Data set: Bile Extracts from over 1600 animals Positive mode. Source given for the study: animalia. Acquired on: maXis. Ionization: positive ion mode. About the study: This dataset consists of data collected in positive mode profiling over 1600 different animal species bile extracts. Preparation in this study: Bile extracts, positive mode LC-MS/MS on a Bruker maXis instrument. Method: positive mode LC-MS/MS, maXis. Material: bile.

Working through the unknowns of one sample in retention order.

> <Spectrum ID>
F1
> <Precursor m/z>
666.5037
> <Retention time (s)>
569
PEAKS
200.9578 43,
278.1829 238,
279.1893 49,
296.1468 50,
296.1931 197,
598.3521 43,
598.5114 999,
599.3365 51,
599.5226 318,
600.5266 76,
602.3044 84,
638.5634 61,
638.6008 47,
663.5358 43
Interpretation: Likely inorganic or metal-containing ion. This scan alone may not settle the call.

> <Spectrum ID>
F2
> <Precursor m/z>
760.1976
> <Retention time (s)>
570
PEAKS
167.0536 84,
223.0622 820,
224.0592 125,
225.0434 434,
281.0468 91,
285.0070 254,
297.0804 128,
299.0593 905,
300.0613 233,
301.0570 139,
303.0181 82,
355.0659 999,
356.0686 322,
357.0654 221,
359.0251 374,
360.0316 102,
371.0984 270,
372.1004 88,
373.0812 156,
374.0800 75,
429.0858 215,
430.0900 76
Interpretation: Likely siloxane background ion.

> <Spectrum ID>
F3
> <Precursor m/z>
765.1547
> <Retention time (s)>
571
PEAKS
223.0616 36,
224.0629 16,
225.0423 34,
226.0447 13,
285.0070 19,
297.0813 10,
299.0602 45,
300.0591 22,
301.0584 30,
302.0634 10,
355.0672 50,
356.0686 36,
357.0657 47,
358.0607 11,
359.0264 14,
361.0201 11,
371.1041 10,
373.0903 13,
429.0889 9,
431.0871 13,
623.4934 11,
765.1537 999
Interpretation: Likely siloxane background ion. This scan alone may not settle the call.

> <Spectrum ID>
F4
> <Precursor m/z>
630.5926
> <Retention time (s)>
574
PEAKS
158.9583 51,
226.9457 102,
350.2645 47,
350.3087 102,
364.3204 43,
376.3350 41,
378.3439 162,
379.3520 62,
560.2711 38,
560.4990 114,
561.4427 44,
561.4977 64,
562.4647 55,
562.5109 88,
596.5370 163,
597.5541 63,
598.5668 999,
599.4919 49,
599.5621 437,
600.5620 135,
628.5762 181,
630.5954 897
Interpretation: Likely inorganic or metal-containing ion.

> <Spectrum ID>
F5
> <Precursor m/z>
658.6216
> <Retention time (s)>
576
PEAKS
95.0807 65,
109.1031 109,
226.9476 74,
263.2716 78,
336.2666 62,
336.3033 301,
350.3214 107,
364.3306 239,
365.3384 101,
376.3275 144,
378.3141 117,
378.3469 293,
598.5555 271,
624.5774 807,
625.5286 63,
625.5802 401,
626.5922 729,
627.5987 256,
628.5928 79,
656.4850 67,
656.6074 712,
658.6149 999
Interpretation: Likely inorganic or metal-containing ion. This scan alone may not settle the call.

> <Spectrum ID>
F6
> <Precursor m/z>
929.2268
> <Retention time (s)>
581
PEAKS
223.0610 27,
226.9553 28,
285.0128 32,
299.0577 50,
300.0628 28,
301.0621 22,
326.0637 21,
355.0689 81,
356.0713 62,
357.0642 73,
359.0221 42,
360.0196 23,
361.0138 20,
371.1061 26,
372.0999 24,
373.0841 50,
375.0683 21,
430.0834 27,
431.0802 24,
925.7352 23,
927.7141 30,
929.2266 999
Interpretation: Likely siloxane background ion. This scan alone may not settle the call.

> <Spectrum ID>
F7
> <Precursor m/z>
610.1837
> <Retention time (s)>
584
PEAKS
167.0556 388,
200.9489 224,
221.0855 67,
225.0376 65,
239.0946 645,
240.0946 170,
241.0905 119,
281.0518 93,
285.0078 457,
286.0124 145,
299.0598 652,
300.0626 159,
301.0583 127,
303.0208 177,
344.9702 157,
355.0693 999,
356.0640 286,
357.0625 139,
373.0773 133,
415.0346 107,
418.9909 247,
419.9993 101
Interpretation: Likely siloxane background ion. This scan alone may not settle the call.

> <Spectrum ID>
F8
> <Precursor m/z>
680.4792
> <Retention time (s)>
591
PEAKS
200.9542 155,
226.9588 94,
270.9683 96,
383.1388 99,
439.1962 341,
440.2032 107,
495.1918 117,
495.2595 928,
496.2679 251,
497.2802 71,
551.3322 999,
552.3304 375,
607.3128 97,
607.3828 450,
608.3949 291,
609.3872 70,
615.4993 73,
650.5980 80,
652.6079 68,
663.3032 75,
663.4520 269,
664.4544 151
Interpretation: Ion formula probably C42H67NO4P+.

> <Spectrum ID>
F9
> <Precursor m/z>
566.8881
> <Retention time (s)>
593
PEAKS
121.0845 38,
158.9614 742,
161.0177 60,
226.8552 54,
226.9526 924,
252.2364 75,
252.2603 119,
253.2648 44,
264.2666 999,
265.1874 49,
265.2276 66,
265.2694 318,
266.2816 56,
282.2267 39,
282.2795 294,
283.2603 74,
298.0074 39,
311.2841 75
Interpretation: Likely inorganic or metal-containing ion. This scan alone may not settle the call.

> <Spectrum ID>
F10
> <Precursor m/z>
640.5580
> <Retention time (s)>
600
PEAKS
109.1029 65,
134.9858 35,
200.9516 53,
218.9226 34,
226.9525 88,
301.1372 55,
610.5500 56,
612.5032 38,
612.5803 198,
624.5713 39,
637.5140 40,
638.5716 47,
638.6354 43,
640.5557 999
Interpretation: Ion formula C40H75NNaO3+; adduct and structure open. This ion alone may not settle the call.

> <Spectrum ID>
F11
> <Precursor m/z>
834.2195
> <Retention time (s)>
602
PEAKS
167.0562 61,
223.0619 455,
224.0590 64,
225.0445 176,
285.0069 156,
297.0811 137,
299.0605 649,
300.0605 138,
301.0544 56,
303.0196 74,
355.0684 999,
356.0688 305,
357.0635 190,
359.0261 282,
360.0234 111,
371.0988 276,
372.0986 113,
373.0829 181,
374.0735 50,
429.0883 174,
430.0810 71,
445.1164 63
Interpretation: Likely siloxane background ion.

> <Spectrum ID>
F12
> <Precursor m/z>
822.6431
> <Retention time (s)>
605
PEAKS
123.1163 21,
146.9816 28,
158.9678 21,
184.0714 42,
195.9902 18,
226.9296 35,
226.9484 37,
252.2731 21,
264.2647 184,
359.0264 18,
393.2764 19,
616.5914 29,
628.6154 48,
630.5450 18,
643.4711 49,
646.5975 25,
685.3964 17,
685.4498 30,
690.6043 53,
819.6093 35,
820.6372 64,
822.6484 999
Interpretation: Precursor loses C5H8O4 to 690.6043. Fragments with one fitting formula: 123.1163 C9H15+.

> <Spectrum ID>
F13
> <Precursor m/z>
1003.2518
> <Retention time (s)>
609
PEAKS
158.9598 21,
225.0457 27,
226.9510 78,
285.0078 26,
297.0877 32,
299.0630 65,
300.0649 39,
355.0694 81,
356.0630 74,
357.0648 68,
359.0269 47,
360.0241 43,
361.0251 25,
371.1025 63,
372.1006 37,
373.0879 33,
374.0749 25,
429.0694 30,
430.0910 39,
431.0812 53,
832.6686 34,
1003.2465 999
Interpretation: Likely siloxane background ion. This scan alone may not settle the call.

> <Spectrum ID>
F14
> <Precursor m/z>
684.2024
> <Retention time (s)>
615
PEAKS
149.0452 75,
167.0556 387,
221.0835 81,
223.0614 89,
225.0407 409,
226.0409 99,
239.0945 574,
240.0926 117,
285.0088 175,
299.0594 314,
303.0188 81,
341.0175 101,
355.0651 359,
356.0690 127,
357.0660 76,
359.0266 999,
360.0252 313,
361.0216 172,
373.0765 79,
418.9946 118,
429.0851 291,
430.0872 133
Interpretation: Likely siloxane background ion.

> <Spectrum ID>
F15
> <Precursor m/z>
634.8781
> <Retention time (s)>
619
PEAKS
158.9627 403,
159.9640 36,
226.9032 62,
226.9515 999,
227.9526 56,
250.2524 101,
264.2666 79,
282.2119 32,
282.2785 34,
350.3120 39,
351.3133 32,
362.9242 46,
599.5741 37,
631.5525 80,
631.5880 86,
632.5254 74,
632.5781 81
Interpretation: Likely inorganic or metal-containing ion.

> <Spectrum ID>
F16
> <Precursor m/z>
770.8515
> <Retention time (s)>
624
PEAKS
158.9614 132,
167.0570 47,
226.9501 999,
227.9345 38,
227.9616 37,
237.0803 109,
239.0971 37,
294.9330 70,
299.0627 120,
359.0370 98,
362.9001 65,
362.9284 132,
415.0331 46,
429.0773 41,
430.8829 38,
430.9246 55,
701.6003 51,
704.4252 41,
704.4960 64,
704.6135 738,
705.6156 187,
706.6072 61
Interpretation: Likely salt cluster ion: C11H7O18F6Na10+. This scan alone may not settle the call.

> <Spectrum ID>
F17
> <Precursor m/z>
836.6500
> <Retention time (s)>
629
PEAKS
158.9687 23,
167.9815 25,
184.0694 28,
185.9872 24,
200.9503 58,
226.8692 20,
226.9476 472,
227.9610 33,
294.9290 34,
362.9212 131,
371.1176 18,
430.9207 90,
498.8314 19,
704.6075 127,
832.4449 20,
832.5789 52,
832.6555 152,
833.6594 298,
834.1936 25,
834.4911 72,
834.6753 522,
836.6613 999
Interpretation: Ion formula probably C49H91NO7P+. This scan alone may not settle the call. Some main peaks are unassigned, so the spectrum may be mixed.

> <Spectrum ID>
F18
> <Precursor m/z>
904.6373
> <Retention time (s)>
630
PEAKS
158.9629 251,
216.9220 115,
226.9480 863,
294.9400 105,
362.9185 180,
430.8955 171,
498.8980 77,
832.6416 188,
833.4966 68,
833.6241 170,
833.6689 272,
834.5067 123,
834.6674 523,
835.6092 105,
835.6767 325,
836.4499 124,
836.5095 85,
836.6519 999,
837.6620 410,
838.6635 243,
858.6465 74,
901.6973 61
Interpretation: Ion formula probably C50H92NNaO9P+. This ion alone may not settle the call.

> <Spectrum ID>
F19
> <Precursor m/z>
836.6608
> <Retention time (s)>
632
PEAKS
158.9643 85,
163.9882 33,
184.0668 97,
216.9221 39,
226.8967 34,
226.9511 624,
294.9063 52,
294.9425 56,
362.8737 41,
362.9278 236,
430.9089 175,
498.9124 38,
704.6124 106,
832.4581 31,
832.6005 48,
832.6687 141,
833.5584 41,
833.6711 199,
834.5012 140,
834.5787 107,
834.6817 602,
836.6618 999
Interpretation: Ion formula probably C47H91NNaO9+. This ion alone may not settle the call. Some main peaks are unassigned, so the spectrum may be mixed.

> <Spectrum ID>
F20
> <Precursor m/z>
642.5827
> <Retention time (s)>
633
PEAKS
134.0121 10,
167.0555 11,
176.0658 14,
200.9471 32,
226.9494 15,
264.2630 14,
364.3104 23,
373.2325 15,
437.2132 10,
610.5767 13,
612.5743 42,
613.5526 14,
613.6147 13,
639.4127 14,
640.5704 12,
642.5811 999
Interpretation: Ion formula probably C42H76NO3+. This scan alone may not settle the call.

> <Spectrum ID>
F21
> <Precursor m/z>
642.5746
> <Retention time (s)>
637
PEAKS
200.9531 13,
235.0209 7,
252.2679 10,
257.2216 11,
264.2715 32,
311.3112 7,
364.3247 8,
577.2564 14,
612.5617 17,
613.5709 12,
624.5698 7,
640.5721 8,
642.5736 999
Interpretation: Ion formula probably C42H76NO3+. This scan alone may not settle the call.

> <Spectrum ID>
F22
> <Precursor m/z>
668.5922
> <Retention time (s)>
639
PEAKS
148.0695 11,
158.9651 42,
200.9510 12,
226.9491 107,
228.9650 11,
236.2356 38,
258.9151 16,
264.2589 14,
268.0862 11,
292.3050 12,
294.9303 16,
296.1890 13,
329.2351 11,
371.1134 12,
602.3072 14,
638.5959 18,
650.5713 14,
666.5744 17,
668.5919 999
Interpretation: Ion formula probably C44H78NO3+. This scan alone may not settle the call.
